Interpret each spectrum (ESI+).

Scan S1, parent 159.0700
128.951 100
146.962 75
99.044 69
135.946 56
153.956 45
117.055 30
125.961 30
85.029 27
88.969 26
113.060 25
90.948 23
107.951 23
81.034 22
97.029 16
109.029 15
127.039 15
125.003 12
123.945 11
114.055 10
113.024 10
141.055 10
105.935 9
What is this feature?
Likely inorganic or metal-containing ion. A better scan would help confirm this. Confidence 0.78. Elutes at 2.0 min.

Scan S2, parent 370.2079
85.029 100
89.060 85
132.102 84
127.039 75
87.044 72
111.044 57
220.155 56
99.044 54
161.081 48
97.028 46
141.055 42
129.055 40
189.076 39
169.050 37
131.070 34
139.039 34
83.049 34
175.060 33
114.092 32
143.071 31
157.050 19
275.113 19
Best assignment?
Tentative composition C15H32NO9+. Confidence 0.80. Elutes at 2.4 min.
Peak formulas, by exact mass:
- 275.113 C12H19O7+ (loss of C3H13NO2)
- 220.155 C10H22NO4+
- 189.076 C8H13O5+
- 175.060 C7H11O5+
- 169.050 C8H9O4+
- 161.081 C7H13O4+
- 157.050 C7H9O4+
- 143.071 C7H11O3+
- 141.055 C7H9O3+
- 139.039 C7H7O3+
- 131.070 C6H11O3+
- 129.055 C6H9O3+
- 127.039 C6H7O3+
- 111.044 C6H7O2+
- 99.044 C5H7O2+
- 97.028 C5H5O2+
- 89.060 C4H9O2+
- 87.044 C4H7O2+
- 85.029 C4H5O2+
- 83.049 C5H7O+

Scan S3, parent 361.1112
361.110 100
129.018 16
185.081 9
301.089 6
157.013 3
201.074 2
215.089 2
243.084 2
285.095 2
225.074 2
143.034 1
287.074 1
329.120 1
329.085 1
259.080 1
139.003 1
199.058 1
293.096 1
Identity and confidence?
Likely formula C13H22O10 ([M+Na]+, ion C13H22NaO10+). A better scan would help confirm this. Confidence 0.89. Elutes at 2.7 min.
Peak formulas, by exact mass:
- 361.110 C13H22NaO10+ precursor
- 329.085 C12H18NaO9+ (loss of CH4O)
- 301.089 C11H18NaO8+ (loss of C2H4O2)
- 287.074 C10H16NaO8+ (loss of C3H6O2)
- 285.095 C11H18NaO7+ (loss of C2H4O3)
- 259.080 C9H16NaO7+
- 243.084 C9H16NaO6+
- 225.074 C9H14NaO5+
- 215.089 C8H16NaO5+
- 201.074 C7H14NaO5+
- 185.081 C9H13O4+
- 157.013 C6H5O5+
- 143.034 C6H7O4+
- 129.018 C5H5O4+

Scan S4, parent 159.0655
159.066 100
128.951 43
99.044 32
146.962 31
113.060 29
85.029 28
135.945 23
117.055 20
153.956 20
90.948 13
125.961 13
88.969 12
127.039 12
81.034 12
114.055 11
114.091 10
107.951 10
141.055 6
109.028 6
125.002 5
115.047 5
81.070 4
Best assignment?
Likely formula C7H10O4 ([M+H]+, ion C7H11O4+). Elutes at 2.6 min.

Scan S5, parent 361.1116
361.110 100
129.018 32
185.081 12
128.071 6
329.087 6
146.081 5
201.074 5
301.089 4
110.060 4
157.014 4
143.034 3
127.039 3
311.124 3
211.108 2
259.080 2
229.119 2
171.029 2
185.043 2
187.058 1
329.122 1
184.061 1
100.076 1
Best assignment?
By mass alone: 171.029 C7H7O5+, 157.014 C6H5O5+, 146.081 C6H12NO3+, 143.034 C6H7O4+, 129.018 C5H5O4+, 128.071 C6H10NO2+, 127.039 C6H7O3+, 110.060 C6H8NO+. Formula: undetermined. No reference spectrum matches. Elutes at 2.2 min.

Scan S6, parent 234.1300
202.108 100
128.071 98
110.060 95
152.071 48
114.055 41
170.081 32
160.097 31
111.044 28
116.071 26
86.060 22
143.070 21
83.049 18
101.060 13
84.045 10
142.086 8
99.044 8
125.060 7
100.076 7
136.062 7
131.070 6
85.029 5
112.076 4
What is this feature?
Formula: undetermined. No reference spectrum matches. Elutes at 2.6 min.

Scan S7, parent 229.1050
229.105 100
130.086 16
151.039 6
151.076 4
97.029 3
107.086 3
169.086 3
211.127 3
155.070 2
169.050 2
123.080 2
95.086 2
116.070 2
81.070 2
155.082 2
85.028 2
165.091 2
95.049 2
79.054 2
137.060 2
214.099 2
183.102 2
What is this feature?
Tentative composition C9H18NaO5+. A better scan would help confirm this. Elutes at 2.7 min.

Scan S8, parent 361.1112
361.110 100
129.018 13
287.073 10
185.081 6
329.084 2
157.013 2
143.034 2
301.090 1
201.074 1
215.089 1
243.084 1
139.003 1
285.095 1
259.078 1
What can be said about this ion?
Likely formula C13H22O10 ([M+Na]+, ion C13H22NaO10+). A better scan would help confirm this. Confidence 0.87. Elutes at 2.6 min.
Peak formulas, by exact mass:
- 361.110 C13H22NaO10+ precursor
- 329.084 C12H18NaO9+ (loss of CH4O)
- 301.090 C11H18NaO8+ (loss of C2H4O2)
- 287.073 C10H16NaO8+ (loss of C3H6O2)
- 285.095 C11H18NaO7+ (loss of C2H4O3)
- 243.084 C9H16NaO6+
- 215.089 C8H16NaO5+
- 201.074 C7H14NaO5+
- 185.081 C9H13O4+
- 157.013 C6H5O5+
- 143.034 C6H7O4+
- 129.018 C5H5O4+

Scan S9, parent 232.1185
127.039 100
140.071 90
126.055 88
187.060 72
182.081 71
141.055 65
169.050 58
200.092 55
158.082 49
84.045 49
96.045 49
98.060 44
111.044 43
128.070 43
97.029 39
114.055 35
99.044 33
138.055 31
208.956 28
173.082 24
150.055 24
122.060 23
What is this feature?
Tentative composition C10H18NO5+. Confidence 0.82. Elutes at 2.2 min.
Peak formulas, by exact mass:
- 200.092 C9H14NO4+ (loss of CH4O)
- 187.060 C8H11O5+ (loss of C2H7N)
- 182.081 C9H12NO3+ (loss of CH6O2)
- 173.082 C8H13O4+ (loss of C2H5NO)
- 169.050 C8H9O4+ (loss of C2H9NO)
- 158.082 C7H12NO3+ (loss of C3H6O2)
- 150.055 C8H8NO2+ (loss of C2H10O3)
- 141.055 C7H9O3+ (loss of C3H9NO2)
- 140.071 C7H10NO2+ (loss of C3H8O3)
- 138.055 C7H8NO2+ (loss of C3H10O3)
- 128.070 C6H10NO2+
- 127.039 C6H7O3+
- 126.055 C6H8NO2+
- 122.060 C7H8NO+
- 114.055 C5H8NO2+
- 111.044 C6H7O2+
- 99.044 C5H7O2+
- 98.060 C5H8NO+
- 97.029 C5H5O2+
- 96.045 C5H6NO+
- 84.045 C4H6NO+

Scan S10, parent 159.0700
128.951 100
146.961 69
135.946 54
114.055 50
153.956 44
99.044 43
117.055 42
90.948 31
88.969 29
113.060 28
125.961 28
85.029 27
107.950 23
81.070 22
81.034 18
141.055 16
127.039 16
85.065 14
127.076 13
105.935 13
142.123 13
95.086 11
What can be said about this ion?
Likely inorganic or metal-containing ion. A better scan would help confirm this. Confidence 0.78. Elutes at 2.8 min.

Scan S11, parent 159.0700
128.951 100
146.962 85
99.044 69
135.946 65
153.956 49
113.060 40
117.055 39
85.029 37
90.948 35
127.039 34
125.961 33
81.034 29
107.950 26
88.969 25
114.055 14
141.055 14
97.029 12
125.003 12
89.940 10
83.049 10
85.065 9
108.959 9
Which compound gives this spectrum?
Likely inorganic or metal-containing ion. A better scan would help confirm this. Confidence 0.78. Elutes at 2.3 min.

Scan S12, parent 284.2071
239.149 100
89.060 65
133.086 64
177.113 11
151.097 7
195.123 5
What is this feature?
Tentatively 3,6,9,12,15-Pentaoxaheptadecan-1-ol, CCOCCOCCOCCOCCOCCO (C12H26O6, [M+NH4]+). Likely class: Organooxygen compounds. Confidence 0.55. Elutes at 2.3 min.
Candidates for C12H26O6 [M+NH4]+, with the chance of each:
- 55% 3,6,9,12,15-Pentaoxaheptadecan-1-ol, CCOCCOCCOCCOCCOCCO
- 45% none of these
Peak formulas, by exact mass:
- 239.149 C10H23O6+ (loss of C2H7N)
- 195.123 C8H19O5+ (loss of C4H11NO)
- 151.097 C6H15O4+
- 133.086 C6H13O3+
- 89.060 C4H9O2+

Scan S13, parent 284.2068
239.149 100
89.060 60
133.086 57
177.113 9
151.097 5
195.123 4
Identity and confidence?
Tentatively 3,6,9,12,15-Pentaoxaheptadecan-1-ol, CCOCCOCCOCCOCCOCCO (C12H26O6, [M+NH4]+). Likely class: Organooxygen compounds. Confidence 0.55. Elutes at 2.4 min.
Candidates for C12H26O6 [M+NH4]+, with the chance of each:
- 55% 3,6,9,12,15-Pentaoxaheptadecan-1-ol, CCOCCOCCOCCOCCOCCO
- 45% none of these
Peak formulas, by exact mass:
- 239.149 C10H23O6+ (loss of C2H7N)
- 151.097 C6H15O4+
- 133.086 C6H13O3+
- 89.060 C4H9O2+

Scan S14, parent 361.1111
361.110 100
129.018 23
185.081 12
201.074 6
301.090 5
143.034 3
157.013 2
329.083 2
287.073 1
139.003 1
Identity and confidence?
Likely formula C13H22O10 ([M+Na]+, ion C13H22NaO10+). A better scan would help confirm this. Confidence 0.83. Elutes at 2.8 min.
Peak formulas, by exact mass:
- 361.110 C13H22NaO10+ precursor
- 301.090 C11H18NaO8+ (loss of C2H4O2)
- 287.073 C10H16NaO8+ (loss of C3H6O2)
- 201.074 C7H14NaO5+
- 185.081 C9H13O4+
- 157.013 C6H5O5+
- 143.034 C6H7O4+
- 129.018 C5H5O4+

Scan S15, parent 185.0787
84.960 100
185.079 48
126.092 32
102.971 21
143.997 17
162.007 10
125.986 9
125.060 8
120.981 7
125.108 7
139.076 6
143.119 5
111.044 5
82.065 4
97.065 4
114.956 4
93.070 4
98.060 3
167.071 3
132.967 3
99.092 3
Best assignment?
Tentative composition C7H14NaO4+. This spectrum alone may not be enough to confirm it. Much of the strong signal is not assigned to this ion. Elutes at 2.2 min.

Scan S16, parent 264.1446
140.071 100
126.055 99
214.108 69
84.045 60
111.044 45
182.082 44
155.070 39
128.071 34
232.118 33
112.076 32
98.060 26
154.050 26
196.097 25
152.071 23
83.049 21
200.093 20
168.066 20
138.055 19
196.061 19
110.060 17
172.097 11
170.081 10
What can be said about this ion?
Likely formula C11H21NO6 ([M+H]+, ion C11H22NO6+). Confidence 0.82. Elutes at 2.1 min.
Peak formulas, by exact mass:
- 232.118 C10H18NO5+ (loss of CH4O)
- 214.108 C10H16NO4+ (loss of CH6O2)
- 200.093 C9H14NO4+ (loss of C2H8O2)
- 196.097 C10H14NO3+ (loss of CH8O3)
- 182.082 C9H12NO3+ (loss of C2H10O3)
- 172.097 C8H14NO3+ (loss of C3H8O3)
- 170.081 C8H12NO3+ (loss of C3H10O3)
- 168.066 C8H10NO3+ (loss of C3H12O3)
- 155.070 C8H11O3+
- 152.071 C8H10NO2+
- 140.071 C7H10NO2+
- 138.055 C7H8NO2+
- 128.071 C6H10NO2+
- 126.055 C6H8NO2+
- 112.076 C6H10NO+
- 111.044 C6H7O2+
- 110.060 C6H8NO+
- 98.060 C5H8NO+
- 84.045 C4H6NO+
- 83.049 C5H7O+

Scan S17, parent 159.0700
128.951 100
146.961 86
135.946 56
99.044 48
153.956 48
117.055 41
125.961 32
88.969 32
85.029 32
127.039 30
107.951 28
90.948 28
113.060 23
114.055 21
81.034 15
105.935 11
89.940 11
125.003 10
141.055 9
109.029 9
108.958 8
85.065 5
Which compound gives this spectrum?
Likely inorganic or metal-containing ion. A better scan would help confirm this. Confidence 0.78. Elutes at 2.4 min.

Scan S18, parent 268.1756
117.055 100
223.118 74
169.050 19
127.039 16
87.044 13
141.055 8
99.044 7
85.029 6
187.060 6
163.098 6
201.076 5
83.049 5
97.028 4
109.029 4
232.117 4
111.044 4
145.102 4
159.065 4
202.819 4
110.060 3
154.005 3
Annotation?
Likely formula C11H22O6 ([M+NH4]+, ion C11H26NO6+). Confidence 0.88. Elutes at 2.7 min.
Peak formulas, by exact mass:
- 223.118 C9H19O6+ (loss of C2H7N)
- 163.098 C7H15O4+
- 141.055 C7H9O3+
- 127.039 C6H7O3+
- 117.055 C5H9O3+
- 109.029 C6H5O2+
- 99.044 C5H7O2+
- 97.028 C5H5O2+
- 87.044 C4H7O2+
- 85.029 C4H5O2+
- 83.049 C5H7O+

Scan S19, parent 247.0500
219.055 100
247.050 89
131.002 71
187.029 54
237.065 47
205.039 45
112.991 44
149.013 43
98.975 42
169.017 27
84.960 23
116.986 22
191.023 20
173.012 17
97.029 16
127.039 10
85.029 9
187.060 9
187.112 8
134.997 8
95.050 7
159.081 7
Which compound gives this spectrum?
Probably not a sample metabolite as such: calcium adduct ion, CaC9H14NO3Na+. Confidence 0.69. Elutes at 2.2 min.

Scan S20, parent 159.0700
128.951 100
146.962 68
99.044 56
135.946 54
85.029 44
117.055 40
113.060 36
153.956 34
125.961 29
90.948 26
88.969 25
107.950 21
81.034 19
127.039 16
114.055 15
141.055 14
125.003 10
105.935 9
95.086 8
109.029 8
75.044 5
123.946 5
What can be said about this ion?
Likely inorganic or metal-containing ion. A better scan would help confirm this. Confidence 0.78. Elutes at 2.5 min.

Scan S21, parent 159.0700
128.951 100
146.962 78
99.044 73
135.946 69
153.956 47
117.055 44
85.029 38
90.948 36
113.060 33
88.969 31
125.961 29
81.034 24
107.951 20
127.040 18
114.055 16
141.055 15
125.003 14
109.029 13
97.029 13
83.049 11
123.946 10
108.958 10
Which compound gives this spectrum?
Likely inorganic or metal-containing ion. A better scan would help confirm this. Confidence 0.78. Elutes at 2.2 min.

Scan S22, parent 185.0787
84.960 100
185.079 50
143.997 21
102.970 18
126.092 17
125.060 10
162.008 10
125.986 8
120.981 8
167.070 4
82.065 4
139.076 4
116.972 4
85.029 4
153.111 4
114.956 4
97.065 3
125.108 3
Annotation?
Tentative composition C7H14NaO4+. This spectrum alone may not be enough to confirm it. Much of the strong signal is not assigned to this ion. Elutes at 2.1 min.

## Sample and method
Source given for the study: environmental samples
Instrument: Q Exactive
This injection: material: reef seawater dissolved organic matter (PPL extract); setting: coral reef, Moorea; extract: solid-phase extraction (PPL)
Project: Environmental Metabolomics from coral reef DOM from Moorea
